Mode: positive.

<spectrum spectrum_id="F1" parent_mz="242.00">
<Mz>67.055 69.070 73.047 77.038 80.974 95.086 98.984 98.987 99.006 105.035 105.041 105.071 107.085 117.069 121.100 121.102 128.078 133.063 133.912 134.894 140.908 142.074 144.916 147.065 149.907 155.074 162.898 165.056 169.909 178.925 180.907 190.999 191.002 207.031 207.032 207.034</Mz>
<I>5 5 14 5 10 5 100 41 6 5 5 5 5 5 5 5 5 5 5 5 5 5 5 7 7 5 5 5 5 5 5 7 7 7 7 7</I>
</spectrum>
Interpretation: Reads as inorganic or metal-containing ion. This scan alone may not settle the call. Confidence 0.78. Eluted at 1.1 min.

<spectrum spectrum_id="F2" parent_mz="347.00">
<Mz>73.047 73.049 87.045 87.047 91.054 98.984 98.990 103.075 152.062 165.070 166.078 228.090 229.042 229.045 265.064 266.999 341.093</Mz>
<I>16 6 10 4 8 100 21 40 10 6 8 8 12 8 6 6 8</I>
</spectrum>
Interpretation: By mass alone: 91.054 C7H7+, 87.045 C4H7O2+. Formula: undetermined. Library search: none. Eluted at 0.9 min.

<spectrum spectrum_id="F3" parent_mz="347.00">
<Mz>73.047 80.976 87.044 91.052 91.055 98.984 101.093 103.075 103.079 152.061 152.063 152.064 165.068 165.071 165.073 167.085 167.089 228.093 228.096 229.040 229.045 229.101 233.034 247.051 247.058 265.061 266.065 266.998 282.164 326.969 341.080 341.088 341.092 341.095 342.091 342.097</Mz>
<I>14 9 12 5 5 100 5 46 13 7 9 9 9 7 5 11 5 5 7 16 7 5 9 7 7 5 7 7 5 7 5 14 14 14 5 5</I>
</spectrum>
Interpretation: Reads as inorganic or metal-containing ion. This scan alone may not settle the call. Confidence 0.78. Eluted at 1.1 min.

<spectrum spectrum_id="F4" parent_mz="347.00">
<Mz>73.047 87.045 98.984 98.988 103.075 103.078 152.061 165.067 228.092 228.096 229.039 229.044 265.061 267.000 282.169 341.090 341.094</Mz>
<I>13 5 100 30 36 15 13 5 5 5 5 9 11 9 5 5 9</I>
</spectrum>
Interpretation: Reads as inorganic or metal-containing ion. This scan alone may not settle the call. Confidence 0.78. Eluted at 1.1 min.

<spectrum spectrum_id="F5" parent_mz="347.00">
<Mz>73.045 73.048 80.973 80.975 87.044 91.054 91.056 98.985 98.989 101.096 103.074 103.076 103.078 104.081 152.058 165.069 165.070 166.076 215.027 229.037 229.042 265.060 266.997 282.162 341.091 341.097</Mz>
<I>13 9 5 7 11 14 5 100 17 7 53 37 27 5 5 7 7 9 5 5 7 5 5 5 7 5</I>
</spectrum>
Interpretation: By mass alone: 101.096 C6H13O+, 91.054 C7H7+, 87.044 C4H7O2+. Formula: undetermined. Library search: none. Eluted at 1.0 min.

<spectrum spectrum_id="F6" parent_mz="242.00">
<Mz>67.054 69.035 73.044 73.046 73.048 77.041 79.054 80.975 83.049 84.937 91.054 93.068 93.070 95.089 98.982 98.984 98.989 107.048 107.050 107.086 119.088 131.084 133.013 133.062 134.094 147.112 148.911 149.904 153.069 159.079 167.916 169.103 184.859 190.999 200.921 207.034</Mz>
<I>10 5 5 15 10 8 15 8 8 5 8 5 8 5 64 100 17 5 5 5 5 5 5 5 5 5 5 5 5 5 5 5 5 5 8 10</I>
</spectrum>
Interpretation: Reads as inorganic or metal-containing ion. This scan alone may not settle the call. Confidence 0.78. Eluted at 1.0 min.

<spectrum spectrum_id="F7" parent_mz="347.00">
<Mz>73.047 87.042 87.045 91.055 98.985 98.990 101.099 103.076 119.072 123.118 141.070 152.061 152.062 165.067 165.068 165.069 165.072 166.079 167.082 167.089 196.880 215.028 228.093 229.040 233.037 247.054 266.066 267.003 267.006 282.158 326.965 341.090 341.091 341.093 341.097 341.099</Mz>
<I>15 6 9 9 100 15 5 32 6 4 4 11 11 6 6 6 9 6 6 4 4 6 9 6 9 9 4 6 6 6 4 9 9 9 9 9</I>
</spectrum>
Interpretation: Reads as inorganic or metal-containing ion. This scan alone may not settle the call. Confidence 0.78. Eluted at 1.0 min.

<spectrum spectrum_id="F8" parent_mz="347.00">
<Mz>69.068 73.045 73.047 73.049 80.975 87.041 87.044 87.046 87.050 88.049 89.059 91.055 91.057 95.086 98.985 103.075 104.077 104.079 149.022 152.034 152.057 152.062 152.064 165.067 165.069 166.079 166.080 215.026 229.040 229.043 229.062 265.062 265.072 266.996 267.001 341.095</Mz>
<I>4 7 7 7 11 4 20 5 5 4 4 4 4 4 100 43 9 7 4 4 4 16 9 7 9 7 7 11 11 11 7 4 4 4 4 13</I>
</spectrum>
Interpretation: Reads as inorganic or metal-containing ion. This scan alone may not settle the call. Confidence 0.78. Eluted at 1.1 min.

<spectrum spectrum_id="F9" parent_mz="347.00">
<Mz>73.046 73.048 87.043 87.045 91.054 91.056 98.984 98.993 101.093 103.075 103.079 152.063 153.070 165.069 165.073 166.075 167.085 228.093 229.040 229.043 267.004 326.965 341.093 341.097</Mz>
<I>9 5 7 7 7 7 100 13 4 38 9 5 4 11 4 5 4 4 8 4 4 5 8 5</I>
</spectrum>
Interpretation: By mass alone: 91.054 C7H7+, 87.045 C4H7O2+. Formula: undetermined. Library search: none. Eluted at 1.0 min.

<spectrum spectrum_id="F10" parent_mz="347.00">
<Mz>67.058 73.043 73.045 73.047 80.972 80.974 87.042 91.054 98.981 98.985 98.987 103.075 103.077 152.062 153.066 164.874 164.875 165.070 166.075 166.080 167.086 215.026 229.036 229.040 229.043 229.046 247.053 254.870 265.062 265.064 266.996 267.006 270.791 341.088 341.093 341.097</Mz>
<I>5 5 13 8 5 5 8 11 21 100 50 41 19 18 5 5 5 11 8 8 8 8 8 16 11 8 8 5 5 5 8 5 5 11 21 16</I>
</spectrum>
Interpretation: By mass alone: 91.054 C7H7+. Formula: undetermined. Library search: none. Eluted at 0.9 min.

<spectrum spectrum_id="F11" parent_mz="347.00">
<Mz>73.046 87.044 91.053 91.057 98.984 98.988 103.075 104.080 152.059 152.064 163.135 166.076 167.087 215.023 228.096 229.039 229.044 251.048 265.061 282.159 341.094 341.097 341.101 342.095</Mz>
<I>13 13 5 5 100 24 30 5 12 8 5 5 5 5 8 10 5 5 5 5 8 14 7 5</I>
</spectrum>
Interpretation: By mass alone: 103.075 C5H11O2+, 87.044 C4H7O2+. Formula: undetermined. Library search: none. Eluted at 1.0 min.

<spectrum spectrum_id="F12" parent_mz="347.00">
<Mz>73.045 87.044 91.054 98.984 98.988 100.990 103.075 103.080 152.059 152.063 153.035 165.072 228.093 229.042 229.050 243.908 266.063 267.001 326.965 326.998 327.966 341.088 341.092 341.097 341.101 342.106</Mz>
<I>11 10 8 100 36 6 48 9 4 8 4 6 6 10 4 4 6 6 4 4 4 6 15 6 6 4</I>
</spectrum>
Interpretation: By mass alone: 103.075 C5H11O2+, 91.054 C7H7+. Formula: undetermined. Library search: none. Eluted at 1.0 min.

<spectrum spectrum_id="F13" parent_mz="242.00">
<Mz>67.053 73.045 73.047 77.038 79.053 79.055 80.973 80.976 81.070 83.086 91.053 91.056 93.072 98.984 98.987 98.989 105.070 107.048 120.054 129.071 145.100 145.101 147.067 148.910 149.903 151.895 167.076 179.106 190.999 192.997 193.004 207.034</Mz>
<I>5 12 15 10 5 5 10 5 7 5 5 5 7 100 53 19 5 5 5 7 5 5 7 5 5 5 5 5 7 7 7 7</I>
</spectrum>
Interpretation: Reads as inorganic or metal-containing ion. This scan alone may not settle the call. Confidence 0.78. Eluted at 1.0 min.

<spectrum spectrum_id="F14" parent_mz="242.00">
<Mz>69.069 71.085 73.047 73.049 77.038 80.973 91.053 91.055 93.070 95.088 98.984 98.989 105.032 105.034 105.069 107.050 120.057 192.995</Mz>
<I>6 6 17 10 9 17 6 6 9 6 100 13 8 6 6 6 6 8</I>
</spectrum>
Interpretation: Formula: undetermined. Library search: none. Eluted at 0.9 min.

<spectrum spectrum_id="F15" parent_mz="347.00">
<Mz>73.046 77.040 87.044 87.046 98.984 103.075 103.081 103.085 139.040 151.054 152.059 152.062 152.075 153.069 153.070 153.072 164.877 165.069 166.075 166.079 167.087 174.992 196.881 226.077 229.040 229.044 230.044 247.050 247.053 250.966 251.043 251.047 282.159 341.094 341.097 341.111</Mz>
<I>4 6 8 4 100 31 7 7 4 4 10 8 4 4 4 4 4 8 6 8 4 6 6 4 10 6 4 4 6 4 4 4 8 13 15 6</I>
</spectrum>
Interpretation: Reads as inorganic or metal-containing ion. This scan alone may not settle the call. Confidence 0.78. Eluted at 1.1 min.

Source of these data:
Study organism: Water
Material: drinking water passive sampler extract
Method: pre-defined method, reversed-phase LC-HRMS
Keywords: Network
